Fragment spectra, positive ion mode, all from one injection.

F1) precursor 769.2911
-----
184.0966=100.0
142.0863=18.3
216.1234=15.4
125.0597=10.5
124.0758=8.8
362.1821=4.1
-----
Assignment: Fragments with one fitting formula: 142.0863 C7H12NO2+, 125.0597 C7H9O2+, 124.0758 C7H10NO+. No confident formula. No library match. RT = 2.7 min

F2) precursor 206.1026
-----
147.0805=100.0
161.0809=62.6 [C7H13O4+]
125.0598=60.8 [C7H9O2+]
171.0652=52.8 [C8H11O4+]
143.0704=48.7 [C7H11O3+]
189.0757=38.5 [C8H13O5+]
103.0394=27.9 [C4H7O3+]
111.0443=23.9 [C6H7O2+]
153.0548=16.4 [C8H9O3+]
58.0654=15.6
119.0856=13.6
101.0601=11.9 [C5H9O2+]
171.1014=11.7
55.0545=10.6 [C4H7+]
-----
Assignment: Likely formula C8H12O5 ([M+NH4]+, ion C8H16NO5+). RT = 2.8 min

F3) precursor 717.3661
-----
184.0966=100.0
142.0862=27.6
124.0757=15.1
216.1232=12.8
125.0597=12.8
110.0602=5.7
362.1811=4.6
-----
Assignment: Candidate ion formulas, none certain: C30H57N2O17+ (score 0.78, explains 100%). If C30H57N2O17+: assigned ions: 362.1811 C16H28NO8+, 216.1232 C10H18NO4+, 184.0966 C9H14NO3+, 142.0862 C7H12NO2+, 125.0597 C7H9O2+, 124.0757 C7H10NO+, 110.0602 C6H8NO+. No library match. RT = 2.6 min

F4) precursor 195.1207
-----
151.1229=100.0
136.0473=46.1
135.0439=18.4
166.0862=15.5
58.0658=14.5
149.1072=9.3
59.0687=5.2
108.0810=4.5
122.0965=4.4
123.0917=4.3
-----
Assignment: The ion is C11H16NO2+. What was isolated is the M+1 isotope of that ion. RT = 1.2 min

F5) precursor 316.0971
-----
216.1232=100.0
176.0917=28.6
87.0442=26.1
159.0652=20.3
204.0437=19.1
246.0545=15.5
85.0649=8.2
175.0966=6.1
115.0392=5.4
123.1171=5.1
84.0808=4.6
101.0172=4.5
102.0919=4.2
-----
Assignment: Fragments with one fitting formula: 123.1171 C9H15+, 115.0392 C5H7O3+, 87.0442 C4H7O2+, 85.0649 C5H9O+. Candidate ion formulas, none certain: C12H18N3O5S+ (score 0.20, explains 95%). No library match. RT = 2.8 min

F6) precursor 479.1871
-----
138.0548=100.0 [C7H8NO2+]
204.0866=64.9 [C8H14NO5+]
168.0655=43.0 [C8H10NO3+]
186.0760=40.5 [C8H12NO4+]
126.0550=27.4 [C6H8NO2+]
144.0655=22.5 [C6H10NO3+]
84.0444=5.5 [C4H6NO+]
98.0605=5.3 [C5H8NO+]
-----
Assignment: Likely (NAG)(NAM)-None, CC(=O)NC1C(OC2C(CO)OC(O)C(NC(C)=O)C2OC(C)C(=O)O)OC(CO)C(O)C1O or a close isomer (C19H32N2O13, [M+H-H2O]+). Class: Organooxygen compounds. RT = 2.4 min.
Possible structures (probability): (NAG)(NAM)-None, CC(=O)NC1C(OC2C(CO)OC(O)C(NC(C)=O)C2OC(C)C(=O)O)OC(CO)C(O)C1O as [M+H-H2O]+ 48% | (NAG)(anNAM)-None, CC(=O)NC1C(OC2C3COC(O3)C(NC(C)=O)C2OC(C)C(=O)O)OC(CO)C(O)C1O as [M+H]+ 7% | beta-MurNAc-(1->4)-GlcpNAc, CC(=O)NC1C(O)OC(CO)C(OC2OC(CO)C(O)C(OC(C)C(=O)O)C2NC(C)=O)C1O as [M+H-H2O]+ 7% | CC(=O)NC1C(OC(=O)C(C)OC2C(O)C(CO)OC(O)C2NC(C)=O)OC(CO)C(O)C1O as [M+H-H2O]+ 3% | not listed 35%

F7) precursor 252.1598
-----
252.1602=100.0 [precursor]
193.0858=97.4 [C11H13O3+]
85.0286=20.6 [C4H5O2+]
121.1013=14.3 [C9H13+]
60.0810=12.8 [C3H10N+]
161.0808=12.8
175.0754=12.4 [C11H11O2+]
147.0804=11.0 [C10H11O+]
149.0959=9.3 [C10H13O+]
107.0858=8.5 [C8H11+]
58.0653=6.5 [C3H8N+]
149.0597=6.2 [C9H9O2+]
105.0705=5.9 [C8H9+]
93.0701=5.7 [C7H9+]
-----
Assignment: Likely formula C14H22NO3 ([M]+, ion C14H22NO3+). RT = 2.3 min

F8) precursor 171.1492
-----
171.1490=100.0 [precursor]
58.0653=30.4 [C3H8N+]
89.0711=26.0 [C3H9N2O+]
148.0184=17.4
72.0444=15.4 [C3H6NO+]
97.0078=8.5
130.0080=8.5
154.1226=7.5 [C9H16NO+]
96.0810=5.8 [C6H10N+]
120.0238=5.4
83.0856=4.9 [C6H11+]
111.0808=3.9 [C7H11O+]
153.0907=3.2
55.0544=3.0 [C4H7+]
-----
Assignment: Likely formula C9H18N2O ([M+H]+, ion C9H19N2O+). RT = 1.3 min.
Possible structures for C9H18N2O [M+H]+ (probability): CC1(C)CC(=NO)CC(C)(C)N1 10% | not listed 90%

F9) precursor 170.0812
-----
128.9507=100.0
128.0706=99.9 [C6H10NO2+]
146.9614=88.8
110.0603=74.0 [C6H8NO+]
82.0652=62.5 [C5H8N+]
111.0443=50.6 [C6H7O2+]
83.0492=45.1 [C5H7O+]
86.0601=44.7 [C4H8NO+]
152.0705=34.4 [C8H10NO2+]
98.0603=26.2 [C5H8NO+]
60.0446=25.5 [C2H6NO+]
84.0445=14.0 [C4H6NO+]
88.9686=8.2
69.0335=6.5 [C4H5O+]
-----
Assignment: The ion is C8H12NO3+. RT = 2.2 min

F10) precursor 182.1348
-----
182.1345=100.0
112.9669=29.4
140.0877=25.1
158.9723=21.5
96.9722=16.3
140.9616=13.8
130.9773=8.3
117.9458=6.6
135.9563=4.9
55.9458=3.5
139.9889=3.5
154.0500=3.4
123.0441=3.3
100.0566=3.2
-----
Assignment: Mass differences fit C3H6 to 140.0877. No confident formula. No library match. RT = 2.1 min

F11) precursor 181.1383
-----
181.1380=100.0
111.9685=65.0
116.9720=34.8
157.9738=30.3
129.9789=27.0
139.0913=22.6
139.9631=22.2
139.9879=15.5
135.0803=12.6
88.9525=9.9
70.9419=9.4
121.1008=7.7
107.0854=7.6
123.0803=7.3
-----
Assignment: Mass differences fit C3H6 to 139.0913. No confident formula. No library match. RT = 2.2 min

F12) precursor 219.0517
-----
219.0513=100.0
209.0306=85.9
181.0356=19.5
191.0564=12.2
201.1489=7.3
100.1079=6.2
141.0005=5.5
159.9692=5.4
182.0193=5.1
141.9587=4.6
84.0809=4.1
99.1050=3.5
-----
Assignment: The ion is C9H7N4O3+. This ion alone may not settle the call. RT = 2.1 min

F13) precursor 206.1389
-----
206.1383=100.0 [precursor]
76.0758=96.7 [C3H10NO+]
147.0805=51.6
188.1280=33.9 [C9H18NO3+]
102.0553=24.8 [C4H8NO2+]
58.0653=19.2 [C3H8N+]
170.1173=14.3 [C9H16NO2+]
74.0237=9.8 [C2H4NO2+]
103.0757=5.8 [C5H11O2+]
105.0703=5.3 [C8H9+]
97.0288=4.9 [C5H5O2+]
69.0699=4.2 [C5H9+]
60.0808=4.2 [C3H10N+]
85.0649=4.0 [C5H9O+]
-----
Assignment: [M+H]+ of C9H19NO4, probably Dexpanthenol, CC(C)(CO)C(O)C(=O)NCCCO. RT = 2.4 min.
Possible structures for C9H19NO4 [M+H]+ (probability): Dexpanthenol, CC(C)(CO)C(O)C(=O)NCCCO 79% | not listed 21%

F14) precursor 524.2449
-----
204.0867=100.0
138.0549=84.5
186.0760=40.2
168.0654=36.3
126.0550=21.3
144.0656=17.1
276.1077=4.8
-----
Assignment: Candidate ion formulas, none certain: C33H34NO5+ (score 0.51, explains 88%). If C33H34NO5+: main product ions: 204.0867 C8H14NO5+, 186.0760 C8H12NO4+, 168.0654 C8H10NO3+, 144.0656 C6H10NO3+, 138.0549 C7H8NO2+, 126.0550 C6H8NO2+. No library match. RT = 1.3 min

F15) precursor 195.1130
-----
195.1125=100.0 [precursor]
151.1230=26.0 [C9H15N2+]
136.0473=11.9
135.0439=5.3 [C8H7O2+]
166.0862=3.8 [C9H12NO2+]
58.0661=3.7 [C3H8N+]
149.1072=2.4 [C9H13N2+]
59.0694=1.6
108.0810=1.3 [C7H10N+]
89.0598=1.2
122.0965=1.2 [C8H12N+]
-----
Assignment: Ion formula probably C10H15N2O2+. A better scan would help confirm this. RT = 1.2 min

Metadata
Source given for the study: Cyanobacteria
Acquired on: Q Exactive
Preparation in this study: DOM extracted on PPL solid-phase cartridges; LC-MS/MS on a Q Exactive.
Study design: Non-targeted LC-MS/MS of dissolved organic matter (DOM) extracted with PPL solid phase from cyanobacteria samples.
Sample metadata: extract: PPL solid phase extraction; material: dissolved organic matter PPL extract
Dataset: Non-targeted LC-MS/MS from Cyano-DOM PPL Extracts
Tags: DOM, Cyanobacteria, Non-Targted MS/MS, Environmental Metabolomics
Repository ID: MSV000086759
